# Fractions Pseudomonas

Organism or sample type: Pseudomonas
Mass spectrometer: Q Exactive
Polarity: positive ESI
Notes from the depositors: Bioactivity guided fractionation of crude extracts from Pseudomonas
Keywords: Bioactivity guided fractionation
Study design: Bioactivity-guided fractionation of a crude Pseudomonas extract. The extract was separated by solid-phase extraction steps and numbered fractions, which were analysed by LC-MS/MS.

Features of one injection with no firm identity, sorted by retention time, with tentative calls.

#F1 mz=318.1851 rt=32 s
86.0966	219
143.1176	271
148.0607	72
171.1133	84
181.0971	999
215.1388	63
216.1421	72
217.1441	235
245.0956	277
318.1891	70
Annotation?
Fragments with one fitting formula: 86.0966 C5H12N+. Possible markers: 86.0966 (leucine or isoleucine immonium). Formula candidates: C14H28N3O3S+ (68% of fragment height). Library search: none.

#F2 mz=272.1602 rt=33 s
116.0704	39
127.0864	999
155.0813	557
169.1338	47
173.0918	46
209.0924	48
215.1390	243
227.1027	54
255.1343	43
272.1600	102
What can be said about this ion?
Likely Gly-Pro-Val, CC(C)C(NC(=O)C1CCCN1C(=O)CN)C(=O)O or a close isomer (C12H21N3O4, [M+H]+).
Peak formulas, by exact mass: 272.1600 = C12H22N3O4+ precursor; 255.1343 = C12H19N2O4+; 227.1027 = C10H15N2O4+; 215.1390 = C10H19N2O3+; 209.0924 = C10H13N2O3+; 173.0918 = C7H13N2O3+; 169.1338 = C9H17N2O+; 155.0813 = C7H11N2O2+; 127.0864 = C6H11N2O+
Structure candidates for C12H21N3O4 [M+H]+, most likely first: 0.74 Gly-Pro-Val, CC(C)C(NC(=O)C1CCCN1C(=O)CN)C(=O)O; 0.26 other

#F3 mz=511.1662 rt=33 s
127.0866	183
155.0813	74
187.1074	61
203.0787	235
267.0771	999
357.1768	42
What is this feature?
Best ion formula, uncertain: C20H32N4NaO6S2+. Class: Carboxylic acids and derivatives.
Peak formulas, by exact mass: 203.0787 = C9H12N2NaO2+; 187.1074 = C8H15N2O3+; 155.0813 = C7H11N2O2+; 127.0866 = C6H11N2O+
